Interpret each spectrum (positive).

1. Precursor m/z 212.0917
- above 50% of base peak: 87.044 [C4H7O2+] 126.055 [C6H8NO2+ loss of C4H6O2] 212.090 [C10H14NO4+ (precursor)]
- 10-50%: 70.065 [C4H8N+] 152.070 [C8H10NO2+ loss of C2H4O2] 166.087 [C9H12NO2+ loss of CH2O2] 166.098 184.097 [C9H14NO3+ loss of CO] 194.080
- below 10%: 96.044 [C5H6NO+] 166.049 [C8H8NO3+ loss of C2H6O] 168.064 188.923 194.043
Call: Likely formula C10H13NO4 ([M+H]+, ion C10H14NO4+). (p = 0.85). It comes off at 1.1 min.

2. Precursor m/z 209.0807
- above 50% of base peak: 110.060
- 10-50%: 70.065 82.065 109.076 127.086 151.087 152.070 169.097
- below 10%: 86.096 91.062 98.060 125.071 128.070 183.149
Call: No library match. No formula scored well. Small ions: 152.070 C8H10NO2+, 151.087 C8H11N2O+, 128.070 C6H10NO2+, 127.086 C6H11N2O+, 98.060 C5H8NO+, 70.065 C4H8N+. Commonly read as 70.065 (proline immonium), though other structures fit. It comes off at 1.8 min.

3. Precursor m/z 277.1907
- above 50% of base peak: 107.049 [C7H7O+] 206.117 [C12H16NO2+ loss of C4H9N] 277.191 [C16H25N2O2+ (precursor)]
- 10-50%: 84.044 [C4H6NO+] 100.076 [C5H10NO+] 118.065 [C8H8N+] 120.080 [C8H10N+] 132.081 [C9H10N+] 146.060 [C9H8NO+] 185.107 188.070 231.113
- below 10%: 149.059 [C9H9O2+] 166.086 [C9H12NO2+]
Call: Likely formula C16H24N2O2 ([M+H]+, ion C16H25N2O2+). A better scan would help confirm this. (p = 0.84). It comes off at 3.1 min.
Ranked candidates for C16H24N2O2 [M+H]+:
- O=C(CCc1ccc(O)cc1)NCCCN1CCCC1 (in silico) 0.17
- other 0.83

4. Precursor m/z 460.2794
- above 50% of base peak: 72.081 [C4H10N+] 137.059 [C8H9O2+] 415.222 [C23H31N2O5+ loss of C2H7N]
- 10-50%: 84.081 [C5H10N+] 104.053 121.065 [C8H9O+] 149.059 [C9H9O2+] 150.058 220.133 [C13H18NO2+] 237.159 [C13H21N2O2+] 250.143 [C14H20NO3+] 267.170 [C14H23N2O3+]
- below 10%: 86.096 [C5H12N+] 107.049 [C7H7O+]
Call: Best ion formula, uncertain: C25H38N3O5+. Another ion of the same compound would help confirm this. (p = 0.75). It comes off at 4.6 min.

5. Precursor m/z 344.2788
- above 50% of base peak: 82.065 [C5H8N+] 228.047 308.258 [C19H34NO2+ loss of 2 H2O]
- 10-50%: 55.054 [C4H7+] 67.054 [C5H7+] 69.070 [C5H9+] 83.086 [C6H11+] 93.070 [C7H9+] 94.065 [C6H8N+] 97.101 [C7H13+] 227.039 274.052
- below 10%: 81.070 [C6H9+] 95.049 [C6H7O+]
Call: Ion formula C19H38NO4+; adduct and structure open. (p = 0.98). It comes off at 5.3 min.

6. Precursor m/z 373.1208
- above 50% of base peak: 228.047 [C13H10NOS+] 355.262
- 10-50%: 81.070 [C6H9+] 95.085 [C7H11+] 105.070 [C8H9+] 107.085 [C8H11+] 119.085 [C9H11+] 145.101 [C11H13+] 159.117 [C12H15+] 213.163 [C16H21+]
- below 10%: 93.070 [C7H9+] 133.101 [C10H13+] 239.179 373.121 [C19H21N2O4S+ (precursor)]
Call: Best ion formula, uncertain: C19H21N2O4S+. A better scan would help confirm this. (p = 0.74). It comes off at 6.1 min.
Ranked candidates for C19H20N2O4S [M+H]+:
- CC(C(=O)NC(C(=O)O)C(C)C)c1ccc2oc(-c3cccs3)nc2c1 (in silico) 0.12
- other 0.88

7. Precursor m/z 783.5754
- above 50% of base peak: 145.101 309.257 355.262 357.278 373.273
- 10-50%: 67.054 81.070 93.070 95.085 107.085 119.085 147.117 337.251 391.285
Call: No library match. No formula scored well. Small ions: 147.117 C11H15+, 145.101 C11H13+, 119.085 C9H11+, 107.085 C8H11+, 95.085 C7H11+, 93.070 C7H9+, 81.070 C6H9+, 67.054 C5H7+. It comes off at 6.8 min.

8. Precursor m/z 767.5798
- above 50% of base peak: 357.278 [C24H37O2+]
- 10-50%: 81.070 [C6H9+] 95.085 [C7H11+] 339.267 [C24H35O+]
- below 10%: 93.070 [C7H9+] 105.070 [C8H9+] 107.085 [C8H11+] 109.101 [C8H13+] 121.101 [C9H13+] 133.101 [C10H13+] 135.117 [C10H15+] 147.117 [C11H15+] 161.132 [C12H17+] 215.179 [C16H23+]
Call: Tentatively CC(CCC(=O)OC1CCC2(C)C(CCC3C2CC(O)C2(C)C(C(C)CCC(=O)O)CCC32)C1)C1CCC2C3CCC4CC(O)CCC4(C)C3CC(O)C12C or a related isomer (C48H78O7, [M+H]+). Class: Steroids and steroid derivatives. (p = 0.51). It comes off at 6.8 min.

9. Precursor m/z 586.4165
- above 50% of base peak: 57.034 [C3H5O+] 75.044 [C3H7O2+] 93.055 [C3H9O3+] 163.060 [C6H11O5+]
- 10-50%: 55.054 [C4H7+] 61.028 [C2H5O2+] 69.070 [C5H9+] 85.028 [C4H5O2+] 91.039 [C3H7O3+] 97.101 [C7H13+] 104.107 127.039 [C6H7O3+] 145.049 [C6H9O4+] 315.288 [C19H39O3+]
Call: Best ion formula, uncertain: C28H60NO11+. (p = 0.69). It comes off at 7.5 min.

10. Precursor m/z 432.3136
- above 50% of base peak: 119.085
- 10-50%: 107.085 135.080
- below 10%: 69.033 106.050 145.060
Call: Likely formula C22H42N2O6 ([M+H]+, ion C22H43N2O6+). Class: Carboxylic acids and derivatives. The selected precursor is its M+1 isotope peak. (p = 0.91). It comes off at 7.5 min.

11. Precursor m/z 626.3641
- above 50% of base peak: 286.068 [C8H17NO8P+] 292.299 [C20H38N+] 534.318 [C26H49NO8P+ loss of C3H8O3]
- 10-50%: 62.060 [C2H8NO+] 69.070 [C5H9+] 81.070 [C6H9+] 84.081 [C5H10N+] 86.060 [C4H8NO+] 98.984 [H4O4P+] 109.028 [C6H5O2+] 207.005 [C6H8O6P+] 310.309 [C20H40NO+] 390.274 626.362 [C29H57NO11P+ (precursor)]
Call: Best ion formula, uncertain: C29H57NO11P+. (p = 0.57). It comes off at 7.7 min.

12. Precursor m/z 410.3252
- above 50% of base peak: 357.277 [C24H37O2+ loss of 2 H2O + NH3]
- 10-50%: 67.054 [C5H7+] 70.065 81.070 [C6H9+] 95.085 [C7H11+] 105.070 [C8H9+] 107.086 [C8H11+] 109.101 [C8H13+] 133.101 [C10H13+] 147.116 [C11H15+] 161.133 [C12H17+] 175.111 [C12H15O+] 327.078 369.124
Call: [M+NH4]+ of C24H40O4; probably Hyodeoxycholic acid, CC(CCC(=O)O)C1CCC2C3CC(O)C4CC(O)CCC4(C)C3CCC12C or a near isomer. Class: Steroids and steroid derivatives. (p = 0.77). It comes off at 7.9 min.
Ranked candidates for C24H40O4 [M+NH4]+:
- Hyodeoxycholic acid, CC(CCC(=O)O)C1CCC2C3CC(O)C4CC(O)CCC4(C)C3CCC12C 0.07
- 11beta,12beta-Dihydroxy-5beta-cholan-24-oic Acid, CC(CCC(=O)O)C1CCC2C3CCC4CCCCC4(C)C3C(O)C(O)C12C 0.07
- CC(CCC(=O)O)C1CCC2C3CCC4CC(O)CCC4(C)C3C(O)CC12C 0.06
- 1beta,3alpha-Dihydroxy-5beta-cholan-24-oic Acid, CC(CCC(=O)O)C1CCC2C3CCC4CC(O)CC(O)C4(C)C3CCC12C 0.04
- CC1C(O)C2C3CCC(CCCC(=O)O)C3(C)CCC2C2(C)CCC(O)CC12 0.03
- other 0.73

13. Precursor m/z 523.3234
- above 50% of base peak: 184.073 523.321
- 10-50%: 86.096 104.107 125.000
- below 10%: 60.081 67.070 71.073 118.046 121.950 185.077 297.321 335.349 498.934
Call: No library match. No formula scored well. Small ions: 104.107 C5H14NO+, 86.096 C5H12N+, 60.081 C3H10N+. Commonly read as 104.107 (choline), though other structures fit. It comes off at 7.9 min.

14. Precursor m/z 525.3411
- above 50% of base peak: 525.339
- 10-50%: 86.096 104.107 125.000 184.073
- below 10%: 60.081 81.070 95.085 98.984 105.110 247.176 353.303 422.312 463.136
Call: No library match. No formula scored well. Small ions: 104.107 C5H14NO+, 95.085 C7H11+, 86.096 C5H12N+, 81.070 C6H9+, 60.081 C3H10N+. Commonly read as 104.107 (choline), though other structures fit. It comes off at 8.3 min.

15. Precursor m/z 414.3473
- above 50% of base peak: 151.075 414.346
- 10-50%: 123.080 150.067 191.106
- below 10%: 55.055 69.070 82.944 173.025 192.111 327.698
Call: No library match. No formula scored well. Small ions: 123.080 C8H11O+, 69.070 C5H9+, 55.055 C4H7+. It comes off at 9.0 min.

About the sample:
Organism or sample type: Mus musculus
Mass spectrometer: Q Exactive
Study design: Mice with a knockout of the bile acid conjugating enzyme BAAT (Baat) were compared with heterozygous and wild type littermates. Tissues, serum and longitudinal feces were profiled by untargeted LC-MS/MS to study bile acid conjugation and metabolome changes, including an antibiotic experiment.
This injection: material: feces; extract: 70% methanol
Data set: BAAT knockout mouse metabolome
